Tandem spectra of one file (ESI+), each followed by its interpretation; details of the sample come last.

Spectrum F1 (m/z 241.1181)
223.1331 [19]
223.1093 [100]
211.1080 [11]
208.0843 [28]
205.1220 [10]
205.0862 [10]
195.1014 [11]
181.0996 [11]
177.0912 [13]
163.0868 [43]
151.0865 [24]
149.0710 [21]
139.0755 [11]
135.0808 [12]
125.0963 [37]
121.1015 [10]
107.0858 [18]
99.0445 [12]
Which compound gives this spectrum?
C11H17N2O4+; most likely C11H16N2O4 as [M+H]+. No structure assigned. Confidence 0.96. RT 3.9 min.
Fragment ions: 99.0445 C5H7O2+; 107.0858 C8H11+; 125.0963 C8H13O+; 139.0755 C8H11O2+; 149.0710 C8H9N2O+; 151.0865 C8H11N2O+; 163.0868 C9H11N2O+; 208.0843 C10H12N2O3+•; 211.1080 C10H15N2O3+

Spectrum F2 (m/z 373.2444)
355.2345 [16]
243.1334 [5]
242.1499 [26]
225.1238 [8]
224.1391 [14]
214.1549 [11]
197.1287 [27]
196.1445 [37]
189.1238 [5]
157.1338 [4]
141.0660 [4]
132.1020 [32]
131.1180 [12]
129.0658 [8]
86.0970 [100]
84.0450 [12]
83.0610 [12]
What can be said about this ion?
Tentatively Gln-Leu-Ile, CCC(C)C(NC(=O)C(CC(C)C)NC(=O)C(N)CCC(N)=O)C(=O)O or a related isomer (C17H32N4O5, [M+H]+). Class: Carboxylic acids and derivatives. Confidence 0.51. RT 4.1 min.
Fragment ions: 83.0610 C4H7N2+; 84.0450 C4H6NO+; 86.0970 C5H12N+; 129.0658 C5H9N2O2+; 131.1180 C6H15N2O+; 132.1020 C6H14NO2+; 141.0660 C6H9N2O2+; 157.1338 C8H17N2O+; 189.1238 C8H17N2O3+; 196.1445 C10H18N3O+; 197.1287 C10H17N2O2+; 214.1549 C10H20N3O2+; 224.1391 C11H18N3O2+; 225.1238 C11H17N2O3+; 242.1499 C11H20N3O3+; 243.1334 C11H19N2O4+; 355.2345 C17H31N4O4+

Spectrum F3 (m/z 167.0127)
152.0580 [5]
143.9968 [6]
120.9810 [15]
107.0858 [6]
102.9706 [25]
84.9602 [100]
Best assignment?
Likely inorganic or metal-containing ion. Confidence 0.80. RT 3.7 min.

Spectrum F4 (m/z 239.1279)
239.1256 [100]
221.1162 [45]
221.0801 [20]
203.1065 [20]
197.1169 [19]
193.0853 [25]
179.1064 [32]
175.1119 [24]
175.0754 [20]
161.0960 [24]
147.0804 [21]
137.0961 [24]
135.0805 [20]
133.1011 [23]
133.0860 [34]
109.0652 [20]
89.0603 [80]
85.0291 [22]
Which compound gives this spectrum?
Mass differences fit 2 H2O to 203.1065, C2H2O to 197.1169, C2H4O2 to 179.1064, CH2O2 + H2O to 175.1119. Low-mass fragments fit 137.0961 C9H13O+, 109.0652 C7H9O+, 89.0603 C4H9O2+, 85.0291 C4H5O2+. Formula: undetermined. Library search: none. RT 3.9 min.

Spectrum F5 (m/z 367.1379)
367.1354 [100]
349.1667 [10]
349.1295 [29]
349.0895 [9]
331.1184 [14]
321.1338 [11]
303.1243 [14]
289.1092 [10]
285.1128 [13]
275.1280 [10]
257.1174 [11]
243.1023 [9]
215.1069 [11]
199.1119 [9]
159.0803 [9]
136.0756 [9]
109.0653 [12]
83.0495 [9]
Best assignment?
Mass differences fit 2 H2O to 331.1184, CH2O2 to 321.1338. Low-mass fragments fit 136.0756 C8H10NO+, 109.0653 C7H9O+, 83.0495 C5H7O+. Formula: undetermined. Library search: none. RT 3.7 min.

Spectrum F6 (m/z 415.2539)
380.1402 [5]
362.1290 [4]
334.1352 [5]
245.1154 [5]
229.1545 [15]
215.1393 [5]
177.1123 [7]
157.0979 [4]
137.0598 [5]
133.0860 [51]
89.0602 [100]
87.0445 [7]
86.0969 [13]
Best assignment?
Low-mass fragments fit 89.0602 C4H9O2+, 87.0445 C4H7O2+, 86.0969 C5H12N+. Formula candidates: C19H35N4O6+, score 0.10. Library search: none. RT 3.7 min.

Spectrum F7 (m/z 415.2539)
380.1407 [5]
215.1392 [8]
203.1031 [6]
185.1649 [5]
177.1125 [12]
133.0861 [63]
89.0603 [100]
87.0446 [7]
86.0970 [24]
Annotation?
Low-mass fragments fit 89.0603 C4H9O2+, 87.0446 C4H7O2+, 86.0970 C5H12N+. Formula: undetermined. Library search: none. RT 3.9 min.

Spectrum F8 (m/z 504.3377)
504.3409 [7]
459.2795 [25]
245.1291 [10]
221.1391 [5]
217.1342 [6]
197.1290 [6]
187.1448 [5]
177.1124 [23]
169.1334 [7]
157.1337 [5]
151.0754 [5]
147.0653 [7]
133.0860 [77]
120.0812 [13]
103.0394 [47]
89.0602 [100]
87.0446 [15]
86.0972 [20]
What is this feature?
Tentative composition C22H50NO11+. Confidence 0.70. RT 4.1 min.
Fragment ions: 87.0446 C4H7O2+; 89.0602 C4H9O2+; 103.0394 C4H7O3+; 147.0653 C6H11O4+; 151.0754 C9H11O2+; 177.1124 C8H17O4+; 221.1391 C10H21O5+; 459.2795 C20H43O11+; 504.3409 C22H50NO11+ (precursor)

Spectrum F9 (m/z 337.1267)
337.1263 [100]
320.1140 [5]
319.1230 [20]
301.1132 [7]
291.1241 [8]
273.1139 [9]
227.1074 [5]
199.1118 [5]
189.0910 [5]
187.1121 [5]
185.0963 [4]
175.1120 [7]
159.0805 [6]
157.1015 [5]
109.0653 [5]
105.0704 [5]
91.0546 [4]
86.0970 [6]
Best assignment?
Low-mass fragments fit 157.1015 C12H13+, 109.0653 C7H9O+, 105.0704 C8H9+, 91.0546 C7H7+, 86.0970 C5H12N+. Formula: undetermined. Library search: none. RT 3.5 min.

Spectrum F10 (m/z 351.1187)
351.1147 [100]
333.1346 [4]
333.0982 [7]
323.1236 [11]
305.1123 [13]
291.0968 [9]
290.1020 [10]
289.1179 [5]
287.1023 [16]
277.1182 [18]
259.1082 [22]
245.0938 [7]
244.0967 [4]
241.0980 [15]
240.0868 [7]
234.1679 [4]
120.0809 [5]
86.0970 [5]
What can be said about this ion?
Mass differences fit CO to 323.1236, CH2O2 + H2O to 287.1023, C2H2O3 to 277.1182. Formula candidates: C16H19N2O7+, score 0.86. The first would be C16H18N2O7 as [M+H]+. Under C16H19N2O7+: peaks explained: 323.1236 C15H19N2O6+, 290.1020 C15H16NO5+, 289.1179 C15H17N2O4+, 287.1023 C15H15N2O4+, 277.1182 C14H17N2O4+, 259.1082 C14H15N2O3+, 244.0967 C14H14NO3+, 241.0980 C14H13N2O2+, 240.0868 C11H14NO5+, 120.0809 C8H10N+, 86.0970 C5H12N+. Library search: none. RT 3.6 min.

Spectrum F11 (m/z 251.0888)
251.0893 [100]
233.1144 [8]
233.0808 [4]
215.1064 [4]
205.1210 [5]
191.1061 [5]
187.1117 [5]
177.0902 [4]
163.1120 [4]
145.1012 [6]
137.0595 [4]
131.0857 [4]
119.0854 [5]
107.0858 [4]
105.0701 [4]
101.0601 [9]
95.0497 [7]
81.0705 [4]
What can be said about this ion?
Low-mass fragments fit 119.0854 C9H11+, 107.0858 C8H11+, 105.0701 C8H9+, 101.0601 C5H9O2+, 95.0497 C6H7O+, 81.0705 C6H9+. Formula: undetermined. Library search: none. RT 4.1 min.

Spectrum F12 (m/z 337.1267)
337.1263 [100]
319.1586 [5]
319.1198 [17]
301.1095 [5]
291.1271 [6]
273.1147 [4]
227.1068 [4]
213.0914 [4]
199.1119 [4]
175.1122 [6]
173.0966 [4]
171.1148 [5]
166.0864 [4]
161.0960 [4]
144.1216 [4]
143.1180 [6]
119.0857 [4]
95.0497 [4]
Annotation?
Mass differences fit C6H8O6 to 161.0960. Low-mass fragments fit 143.1180 C7H15N2O+, 119.0857 C9H11+, 95.0497 C6H7O+. Formula: undetermined. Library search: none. RT 3.8 min.

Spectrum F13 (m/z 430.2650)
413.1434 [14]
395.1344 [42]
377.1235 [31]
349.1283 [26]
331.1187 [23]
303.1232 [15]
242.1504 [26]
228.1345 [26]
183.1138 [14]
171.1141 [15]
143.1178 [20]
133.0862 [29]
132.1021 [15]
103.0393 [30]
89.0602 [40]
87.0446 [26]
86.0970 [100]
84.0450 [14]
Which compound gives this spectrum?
C19H36N5O6+; most likely C19H35N5O6 as [M+H]+. No structure assigned. This scan alone may not settle the call. Confidence 0.84. RT 3.6 min.
Fragment ions: 84.0450 C4H6NO+; 86.0970 C5H12N+; 87.0446 C4H7O2+; 89.0602 C4H9O2+; 103.0393 C4H7O3+; 132.1021 C6H14NO2+; 143.1178 C7H15N2O+; 183.1138 C9H15N2O2+; 228.1345 C10H18N3O3+; 242.1504 C11H20N3O3+

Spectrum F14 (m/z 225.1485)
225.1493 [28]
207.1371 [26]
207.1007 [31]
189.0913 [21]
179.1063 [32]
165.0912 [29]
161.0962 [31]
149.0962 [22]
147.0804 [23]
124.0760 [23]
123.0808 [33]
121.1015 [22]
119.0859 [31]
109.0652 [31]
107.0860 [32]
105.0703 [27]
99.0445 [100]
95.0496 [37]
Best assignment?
C13H21O3+; most likely C13H20O3 as [M+H]+. No structure assigned. Confidence 0.84. RT 3.8 min.
Fragment ions: 95.0496 C6H7O+; 99.0445 C5H7O2+; 105.0703 C8H9+; 107.0860 C8H11+; 109.0652 C7H9O+; 119.0859 C9H11+; 123.0808 C8H11O+; 147.0804 C10H11O+; 149.0962 C10H13O+; 161.0962 C11H13O+; 165.0912 C10H13O2+; 179.1063 C11H15O2+; 225.1493 C13H21O3+ (precursor)

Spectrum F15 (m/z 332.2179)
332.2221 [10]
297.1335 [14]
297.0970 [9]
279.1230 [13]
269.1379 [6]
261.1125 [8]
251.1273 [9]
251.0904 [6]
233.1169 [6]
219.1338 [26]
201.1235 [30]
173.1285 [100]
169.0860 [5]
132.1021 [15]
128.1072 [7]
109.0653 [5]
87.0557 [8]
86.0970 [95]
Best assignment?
C15H30N3O5+; most likely C15H29N3O5 as [M+H]+. No structure assigned. Confidence 0.83. RT 4.1 min.
Candidates for C15H29N3O5 [M+H]+, with the chance of each: Ser-Leu-Leu, CC(C)CC(NC(=O)C(CC(C)C)NC(=O)C(N)CO)C(=O)O: 10%; Leu-Ser-Leu, CC(C)CC(N)C(=O)NC(CO)C(=O)NC(CC(C)C)C(=O)O: 8%; Leu-Ser-Ile, CCC(C)C(NC(=O)C(CO)NC(=O)C(N)CC(C)C)C(=O)O: 7%; Ser-Ile-Ile, CCC(C)C(NC(=O)C(NC(=O)C(N)CO)C(C)CC)C(=O)O: 6%; Ser-Ile-Leu, CCC(C)C(NC(=O)C(N)CO)C(=O)NC(CC(C)C)C(=O)O: 6%; something else: 63%
Fragment ions: 86.0970 C5H12N+; 87.0557 C3H7N2O+; 109.0653 C7H9O+; 128.1072 C7H14NO+; 132.1021 C6H14NO2+; 169.0860 C9H13O3+; 173.1285 C8H17N2O2+; 201.1235 C9H17N2O3+; 219.1338 C9H19N2O4+; 332.2221 C15H30N3O5+ (precursor)

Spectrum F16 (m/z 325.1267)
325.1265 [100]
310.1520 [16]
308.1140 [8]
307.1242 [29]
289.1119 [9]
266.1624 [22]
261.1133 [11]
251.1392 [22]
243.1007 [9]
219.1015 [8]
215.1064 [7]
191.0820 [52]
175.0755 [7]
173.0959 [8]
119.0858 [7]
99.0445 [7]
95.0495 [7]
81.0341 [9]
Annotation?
Low-mass fragments fit 119.0858 C9H11+, 99.0445 C5H7O2+, 95.0495 C6H7O+, 81.0341 C5H5O+. Formula: undetermined. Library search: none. RT 3.6 min.

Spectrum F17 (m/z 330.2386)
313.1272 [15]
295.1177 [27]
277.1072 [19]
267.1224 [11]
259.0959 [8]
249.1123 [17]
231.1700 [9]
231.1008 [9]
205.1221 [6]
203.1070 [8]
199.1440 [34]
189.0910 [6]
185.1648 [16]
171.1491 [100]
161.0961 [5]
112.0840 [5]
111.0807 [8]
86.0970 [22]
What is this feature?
C16H32N3O4+; most likely C16H31N3O4 as [M+H]+. No structure assigned. This scan alone may not settle the call. Confidence 0.90. RT 3.9 min.
Fragment ions: 86.0970 C5H12N+; 111.0807 C7H11O+; 161.0961 C11H13O+; 171.1491 C9H19N2O+; 185.1648 C10H21N2O+; 199.1440 C10H19N2O2+; 205.1221 C13H17O2+; 231.1700 C11H23N2O3+

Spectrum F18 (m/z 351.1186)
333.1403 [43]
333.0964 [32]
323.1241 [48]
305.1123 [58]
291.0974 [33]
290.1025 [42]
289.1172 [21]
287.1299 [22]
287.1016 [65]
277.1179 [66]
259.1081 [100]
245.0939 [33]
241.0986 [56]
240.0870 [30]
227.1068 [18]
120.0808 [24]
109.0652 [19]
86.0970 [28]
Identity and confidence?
Mass differences fit CO to 323.1241, C2H4O2 to 291.0974, C2H2O3 to 277.1179. Low-mass fragments fit 120.0808 C8H10N+, 109.0652 C7H9O+, 86.0970 C5H12N+. Formula: undetermined. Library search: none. RT 3.8 min.

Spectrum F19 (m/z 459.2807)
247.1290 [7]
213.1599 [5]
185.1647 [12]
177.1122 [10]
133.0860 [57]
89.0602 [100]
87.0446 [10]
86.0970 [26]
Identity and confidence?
Low-mass fragments fit 89.0602 C4H9O2+, 87.0446 C4H7O2+, 86.0970 C5H12N+. Formula candidates: C21H39N4O7+, score 0.23. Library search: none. RT 3.9 min.

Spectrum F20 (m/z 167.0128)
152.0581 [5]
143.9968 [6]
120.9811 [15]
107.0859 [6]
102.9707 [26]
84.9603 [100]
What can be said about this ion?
Likely inorganic or metal-containing ion. Confidence 0.80. RT 3.8 min.

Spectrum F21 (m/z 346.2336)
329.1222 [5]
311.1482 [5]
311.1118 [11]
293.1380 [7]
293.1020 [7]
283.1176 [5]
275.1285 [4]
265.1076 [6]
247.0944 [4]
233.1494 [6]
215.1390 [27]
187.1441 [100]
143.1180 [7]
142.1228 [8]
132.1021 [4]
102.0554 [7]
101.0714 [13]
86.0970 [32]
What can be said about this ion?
Tentatively Thr-Ile-Leu, CCC(C)C(NC(=O)C(N)C(C)O)C(=O)NC(CC(C)C)C(=O)O or a related isomer (C16H31N3O5, [M+H]+). Class: Polypeptides. Confidence 0.51. RT 4.1 min.
Candidates for C16H31N3O5 [M+H]+, with the chance of each: Thr-Ile-Leu, CCC(C)C(NC(=O)C(N)C(C)O)C(=O)NC(CC(C)C)C(=O)O: 8%; Thr-Ile-Ile, CCC(C)C(NC(=O)C(NC(=O)C(N)C(C)O)C(C)CC)C(=O)O: 5%; Thr-Leu-Leu, CC(C)CC(NC(=O)C(CC(C)C)NC(=O)C(N)C(C)O)C(=O)O: 5%; Thr-Leu-Ile, CCC(C)C(NC(=O)C(CC(C)C)NC(=O)C(N)C(C)O)C(=O)O: 4%; something else: 78%
Fragment ions: 86.0970 C5H12N+; 101.0714 C4H9N2O+; 102.0554 C4H8NO2+; 132.1021 C6H14NO2+; 142.1228 C8H16NO+; 143.1180 C7H15N2O+; 187.1441 C9H19N2O2+; 215.1390 C10H19N2O3+; 233.1494 C10H21N2O4+

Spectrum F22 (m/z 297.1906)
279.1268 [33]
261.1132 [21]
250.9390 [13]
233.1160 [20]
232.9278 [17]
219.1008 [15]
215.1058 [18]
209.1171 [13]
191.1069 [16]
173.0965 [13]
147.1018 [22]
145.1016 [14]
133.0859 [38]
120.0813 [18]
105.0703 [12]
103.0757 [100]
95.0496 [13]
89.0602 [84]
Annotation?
Formula candidates: C13H29O7+, score 0.53. The first would be C13H28O7 as [M+H]+. Under C13H29O7+: main product ions: 209.1171 C12H17O3+, 147.1018 C7H15O3+, 105.0703 C8H9+, 103.0757 C5H11O2+, 95.0496 C6H7O+, 89.0602 C4H9O2+. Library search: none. RT 3.6 min.

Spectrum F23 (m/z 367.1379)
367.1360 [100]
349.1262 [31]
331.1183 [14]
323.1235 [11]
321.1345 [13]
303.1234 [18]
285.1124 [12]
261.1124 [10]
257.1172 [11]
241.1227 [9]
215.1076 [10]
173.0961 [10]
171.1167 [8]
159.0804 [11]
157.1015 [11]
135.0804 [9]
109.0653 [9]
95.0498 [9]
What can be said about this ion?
Mass differences fit 2 H2O to 331.1183, CH2O2 to 321.1345, CH2O2 + H2O to 303.1234. Low-mass fragments fit 171.1167 C13H15+, 157.1015 C12H13+, 109.0653 C7H9O+, 95.0498 C6H7O+. Formula: undetermined. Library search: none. RT 4.0 min.

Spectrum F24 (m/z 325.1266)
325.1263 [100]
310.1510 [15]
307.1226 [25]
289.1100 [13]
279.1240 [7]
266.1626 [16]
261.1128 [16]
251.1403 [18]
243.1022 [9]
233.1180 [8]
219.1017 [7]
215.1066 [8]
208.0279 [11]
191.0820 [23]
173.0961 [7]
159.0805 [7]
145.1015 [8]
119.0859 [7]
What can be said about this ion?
Tentative composition C14H22NaO7+. This scan alone may not settle the call. RT 3.7 min.

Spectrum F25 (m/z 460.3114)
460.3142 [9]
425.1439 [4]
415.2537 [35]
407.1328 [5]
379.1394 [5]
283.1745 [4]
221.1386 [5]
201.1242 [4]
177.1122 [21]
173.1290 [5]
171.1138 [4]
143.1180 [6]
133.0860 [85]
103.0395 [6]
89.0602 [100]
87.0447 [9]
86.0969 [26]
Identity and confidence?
Tentative composition C20H46NO10+. Confidence 0.90. RT 3.7 min.
Fragment ions: 87.0447 C4H7O2+; 89.0602 C4H9O2+; 103.0395 C4H7O3+; 177.1122 C8H17O4+; 221.1386 C10H21O5+; 283.1745 C12H27O7+; 415.2537 C18H39O10+; 460.3142 C20H46NO10+ (precursor)

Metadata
Source given for the study: environmental samples
Mass spectrometer: Q Exactive
Material: seawater dissolved organic matter
Method: IODA acquisition, positive mode
Dataset: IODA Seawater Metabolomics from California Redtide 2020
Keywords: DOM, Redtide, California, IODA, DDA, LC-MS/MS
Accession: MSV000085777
